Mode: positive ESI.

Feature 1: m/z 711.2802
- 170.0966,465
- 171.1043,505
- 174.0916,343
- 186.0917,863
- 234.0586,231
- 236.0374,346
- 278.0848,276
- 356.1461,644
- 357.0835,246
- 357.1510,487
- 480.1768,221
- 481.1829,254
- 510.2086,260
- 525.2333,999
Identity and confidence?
The ion at 356.1461 would be the monomer if this is a proton-bound dimer. No confident formula. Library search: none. Retention 18.0 min.

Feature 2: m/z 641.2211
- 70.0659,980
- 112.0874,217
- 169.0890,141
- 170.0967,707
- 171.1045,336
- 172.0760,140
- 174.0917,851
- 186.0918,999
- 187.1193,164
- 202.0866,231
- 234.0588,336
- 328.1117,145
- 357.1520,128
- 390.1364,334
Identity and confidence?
Small ions: 112.0874 C5H10N3+, 70.0659 C4H8N+. Commonly read as 70.0659 (proline immonium), though other structures fit. No confident formula. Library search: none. Retention 18.0 min.

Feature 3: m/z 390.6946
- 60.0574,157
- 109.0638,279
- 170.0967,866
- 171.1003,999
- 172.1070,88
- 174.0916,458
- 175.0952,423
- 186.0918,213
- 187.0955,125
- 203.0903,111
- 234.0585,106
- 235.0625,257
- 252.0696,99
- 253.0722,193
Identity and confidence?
No confident formula. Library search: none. Retention 18.0 min.

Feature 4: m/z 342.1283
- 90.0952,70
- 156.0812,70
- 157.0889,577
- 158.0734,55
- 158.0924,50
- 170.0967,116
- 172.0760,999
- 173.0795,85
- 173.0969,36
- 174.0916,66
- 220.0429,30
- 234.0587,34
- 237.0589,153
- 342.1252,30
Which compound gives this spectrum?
Small ions: 156.0812 C11H10N+. Tentative formulas, best first: C18H20N3O2S+ (score 0.14, explains 78%). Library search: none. Retention 18.0 min.

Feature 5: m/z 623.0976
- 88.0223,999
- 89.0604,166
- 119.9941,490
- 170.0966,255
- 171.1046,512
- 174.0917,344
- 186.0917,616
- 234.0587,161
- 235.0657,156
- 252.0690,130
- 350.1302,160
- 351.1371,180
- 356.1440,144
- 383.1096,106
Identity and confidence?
Small ions: 89.0604 C4H9O2+. Commonly read as 89.0604 (polyethylene glycol unit), though other structures fit. No confident formula. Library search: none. Retention 18.0 min.

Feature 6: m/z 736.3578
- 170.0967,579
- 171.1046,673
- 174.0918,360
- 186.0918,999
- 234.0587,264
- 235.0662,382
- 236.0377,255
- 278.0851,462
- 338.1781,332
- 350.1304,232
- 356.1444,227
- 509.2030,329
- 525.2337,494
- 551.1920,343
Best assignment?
No confident formula. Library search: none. Retention 18.0 min.

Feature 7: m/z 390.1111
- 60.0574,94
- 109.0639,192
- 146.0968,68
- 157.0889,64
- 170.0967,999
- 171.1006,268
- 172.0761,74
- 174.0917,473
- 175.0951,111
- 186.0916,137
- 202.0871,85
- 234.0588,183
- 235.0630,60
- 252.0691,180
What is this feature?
Small ions: 146.0968 C10H12N+. Tentative formulas, best first: C16H19F3N3O3S+ (score 0.27, explains 93%). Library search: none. Retention 18.0 min.

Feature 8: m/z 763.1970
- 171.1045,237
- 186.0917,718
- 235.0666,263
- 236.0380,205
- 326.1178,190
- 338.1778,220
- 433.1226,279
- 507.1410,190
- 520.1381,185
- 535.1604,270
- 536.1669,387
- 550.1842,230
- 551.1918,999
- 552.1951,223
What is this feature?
No confident formula. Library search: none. Retention 18.0 min.

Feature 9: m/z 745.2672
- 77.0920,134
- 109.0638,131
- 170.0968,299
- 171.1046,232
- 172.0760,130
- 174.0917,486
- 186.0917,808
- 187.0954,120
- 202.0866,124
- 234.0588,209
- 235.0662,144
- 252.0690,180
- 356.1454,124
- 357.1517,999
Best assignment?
No confident formula. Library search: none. Retention 18.0 min.

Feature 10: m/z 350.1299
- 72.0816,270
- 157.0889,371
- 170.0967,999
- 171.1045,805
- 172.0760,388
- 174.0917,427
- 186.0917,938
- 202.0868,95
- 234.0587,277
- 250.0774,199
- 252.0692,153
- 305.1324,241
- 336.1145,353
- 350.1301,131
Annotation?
Small ions: 72.0816 C4H10N+. No confident formula. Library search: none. Retention 18.0 min.

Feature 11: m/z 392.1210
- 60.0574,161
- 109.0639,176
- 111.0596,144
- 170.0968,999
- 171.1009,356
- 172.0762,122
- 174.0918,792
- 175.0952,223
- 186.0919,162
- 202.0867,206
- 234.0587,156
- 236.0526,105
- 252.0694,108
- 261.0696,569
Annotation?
No confident formula. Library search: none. Retention 18.0 min.

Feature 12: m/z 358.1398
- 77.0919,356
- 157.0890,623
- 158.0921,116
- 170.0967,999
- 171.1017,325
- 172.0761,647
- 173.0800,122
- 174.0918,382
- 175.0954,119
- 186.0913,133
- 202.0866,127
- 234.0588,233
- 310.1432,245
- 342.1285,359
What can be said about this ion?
Tentative formulas, best first: C18H20N3O5+ (score 0.42, explains 60%). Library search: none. Retention 18.0 min.

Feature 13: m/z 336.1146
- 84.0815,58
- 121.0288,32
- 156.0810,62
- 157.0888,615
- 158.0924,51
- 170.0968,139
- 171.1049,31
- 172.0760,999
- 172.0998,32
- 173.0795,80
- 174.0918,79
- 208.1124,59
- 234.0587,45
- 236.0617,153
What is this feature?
Small ions: 156.0810 C11H10N+, 84.0815 C5H10N+. No confident formula. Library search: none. Retention 18.0 min.

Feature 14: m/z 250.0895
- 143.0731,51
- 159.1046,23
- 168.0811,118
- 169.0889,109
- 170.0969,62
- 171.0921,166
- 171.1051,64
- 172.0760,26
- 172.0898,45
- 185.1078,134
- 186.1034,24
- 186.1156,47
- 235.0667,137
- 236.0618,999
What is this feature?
Best ion formula, uncertain: C13H16NO2S+. This scan alone may not settle the call. Retention 18.0 min.

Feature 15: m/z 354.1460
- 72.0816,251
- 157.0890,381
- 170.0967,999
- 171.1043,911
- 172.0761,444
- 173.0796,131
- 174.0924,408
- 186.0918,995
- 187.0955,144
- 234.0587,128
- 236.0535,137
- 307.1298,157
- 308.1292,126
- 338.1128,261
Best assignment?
Small ions: 72.0816 C4H10N+. No confident formula. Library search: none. Retention 18.0 min.

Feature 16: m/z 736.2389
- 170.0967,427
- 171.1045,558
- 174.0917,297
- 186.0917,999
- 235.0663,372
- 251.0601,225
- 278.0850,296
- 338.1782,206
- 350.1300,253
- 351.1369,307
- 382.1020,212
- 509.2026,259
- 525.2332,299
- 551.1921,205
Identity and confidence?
No confident formula. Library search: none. Retention 18.0 min.

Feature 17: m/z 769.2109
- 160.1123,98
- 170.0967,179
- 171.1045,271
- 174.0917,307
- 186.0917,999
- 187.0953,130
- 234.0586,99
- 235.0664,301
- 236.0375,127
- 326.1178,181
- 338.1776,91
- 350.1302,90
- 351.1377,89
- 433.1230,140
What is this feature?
Small ions: 160.1123 C11H14N+. No confident formula. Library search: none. Retention 18.0 min.

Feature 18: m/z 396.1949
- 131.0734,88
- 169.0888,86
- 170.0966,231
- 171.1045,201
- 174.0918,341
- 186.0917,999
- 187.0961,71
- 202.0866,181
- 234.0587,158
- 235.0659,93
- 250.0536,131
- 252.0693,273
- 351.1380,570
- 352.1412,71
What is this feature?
Best ion formula, uncertain: C19H30N3O4S+. This ion alone may not settle the call. (p = 0.67). Retention 18.0 min.
Annotated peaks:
- m/z 186.0917 C12H12NO+
- m/z 202.0866 C12H12NO2+
- m/z 234.0587 C12H12NO2S+
- m/z 250.0536 C12H12NO3S+
- m/z 252.0693 C12H14NO3S+
- m/z 351.1380 C17H23N2O4S+ (loss of C2H7N)

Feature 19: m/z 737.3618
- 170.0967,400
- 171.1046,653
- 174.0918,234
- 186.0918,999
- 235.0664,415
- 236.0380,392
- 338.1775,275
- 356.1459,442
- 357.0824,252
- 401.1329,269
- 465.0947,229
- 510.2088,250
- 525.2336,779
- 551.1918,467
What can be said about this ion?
No confident formula. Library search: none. Retention 18.0 min.

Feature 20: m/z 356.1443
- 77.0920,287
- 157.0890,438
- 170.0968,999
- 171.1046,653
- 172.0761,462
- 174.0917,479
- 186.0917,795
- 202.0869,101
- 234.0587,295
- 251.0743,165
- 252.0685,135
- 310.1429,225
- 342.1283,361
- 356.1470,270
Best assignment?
Probably not a sample metabolite as such: calcium adduct ion, CaC15H28N2O3S+. (p = 0.51). Retention 18.0 min.

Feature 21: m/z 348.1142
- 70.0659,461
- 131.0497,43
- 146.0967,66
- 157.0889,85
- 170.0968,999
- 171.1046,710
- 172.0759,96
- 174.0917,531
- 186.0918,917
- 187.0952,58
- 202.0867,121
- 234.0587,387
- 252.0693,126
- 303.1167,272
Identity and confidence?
Small ions: 146.0967 C10H12N+, 70.0659 C4H8N+. Commonly read as 70.0659 (proline immonium), though other structures fit. No confident formula. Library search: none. Retention 18.0 min.

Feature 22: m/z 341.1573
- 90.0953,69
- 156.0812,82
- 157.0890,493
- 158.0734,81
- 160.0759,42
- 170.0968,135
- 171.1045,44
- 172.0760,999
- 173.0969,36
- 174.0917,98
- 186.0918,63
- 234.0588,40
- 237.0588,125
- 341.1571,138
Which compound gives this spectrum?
Small ions: 156.0812 C11H10N+. Tentative formulas, best first: C12H25N2O9+ (score 0.10, explains 75%). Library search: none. Retention 18.0 min.

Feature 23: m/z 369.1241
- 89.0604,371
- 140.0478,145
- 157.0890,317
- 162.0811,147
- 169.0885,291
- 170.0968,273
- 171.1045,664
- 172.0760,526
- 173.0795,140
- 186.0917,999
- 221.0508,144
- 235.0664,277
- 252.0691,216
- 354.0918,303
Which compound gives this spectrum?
Small ions: 89.0604 C4H9O2+. Commonly read as 89.0604 (polyethylene glycol unit), though other structures fit. No confident formula. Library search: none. Retention 18.0 min.

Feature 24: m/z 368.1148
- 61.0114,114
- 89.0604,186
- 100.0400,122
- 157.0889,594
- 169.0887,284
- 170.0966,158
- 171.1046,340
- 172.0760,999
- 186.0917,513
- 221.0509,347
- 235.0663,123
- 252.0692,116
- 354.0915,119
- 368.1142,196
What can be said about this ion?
Small ions: 100.0400 C4H6NO2+, 89.0604 C4H9O2+. Commonly read as 89.0604 (polyethylene glycol unit), though other structures fit. No confident formula. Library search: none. Retention 18.0 min.

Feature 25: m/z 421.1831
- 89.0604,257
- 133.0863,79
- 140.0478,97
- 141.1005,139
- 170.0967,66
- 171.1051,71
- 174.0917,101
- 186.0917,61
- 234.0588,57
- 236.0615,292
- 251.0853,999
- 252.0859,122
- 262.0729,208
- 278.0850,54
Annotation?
Small ions: 89.0604 C4H9O2+. Commonly read as 89.0604 (polyethylene glycol unit), though other structures fit. No confident formula. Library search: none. Retention 18.0 min.

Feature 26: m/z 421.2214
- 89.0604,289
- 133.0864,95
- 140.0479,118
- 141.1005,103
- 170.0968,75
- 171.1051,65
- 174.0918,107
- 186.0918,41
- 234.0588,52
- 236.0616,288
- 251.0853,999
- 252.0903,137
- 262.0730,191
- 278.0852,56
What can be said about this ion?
Small ions: 133.0864 C6H13O3+, 89.0604 C4H9O2+. Commonly read as 89.0604 (polyethylene glycol unit), though other structures fit. No confident formula. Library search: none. Retention 18.0 min.

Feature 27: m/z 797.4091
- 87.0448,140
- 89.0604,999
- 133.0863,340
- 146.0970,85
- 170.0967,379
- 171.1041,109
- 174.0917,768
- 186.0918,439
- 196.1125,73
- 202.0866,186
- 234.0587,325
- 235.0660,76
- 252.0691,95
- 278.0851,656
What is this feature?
Small ions: 146.0970 C10H12N+, 89.0604 C4H9O2+, 87.0448 C4H7O2+. Commonly read as 89.0604 (polyethylene glycol unit), though other structures fit. No confident formula. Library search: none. Retention 18.0 min.

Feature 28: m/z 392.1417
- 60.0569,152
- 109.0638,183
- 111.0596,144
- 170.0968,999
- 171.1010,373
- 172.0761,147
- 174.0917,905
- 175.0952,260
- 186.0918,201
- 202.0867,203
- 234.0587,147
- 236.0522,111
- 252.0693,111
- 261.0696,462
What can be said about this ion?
No confident formula. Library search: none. Retention 18.0 min.

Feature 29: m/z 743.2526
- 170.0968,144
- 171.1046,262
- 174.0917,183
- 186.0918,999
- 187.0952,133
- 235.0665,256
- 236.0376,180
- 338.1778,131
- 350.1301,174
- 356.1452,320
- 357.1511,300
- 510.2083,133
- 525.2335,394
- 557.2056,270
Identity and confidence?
No confident formula. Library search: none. Retention 18.0 min.

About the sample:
Source given for the study: environmental samples
Study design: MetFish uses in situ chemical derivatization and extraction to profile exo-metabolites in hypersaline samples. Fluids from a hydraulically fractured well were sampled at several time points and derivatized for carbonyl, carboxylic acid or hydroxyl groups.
Material: fracking fluid
Method: amino acid targeted analysis
Project: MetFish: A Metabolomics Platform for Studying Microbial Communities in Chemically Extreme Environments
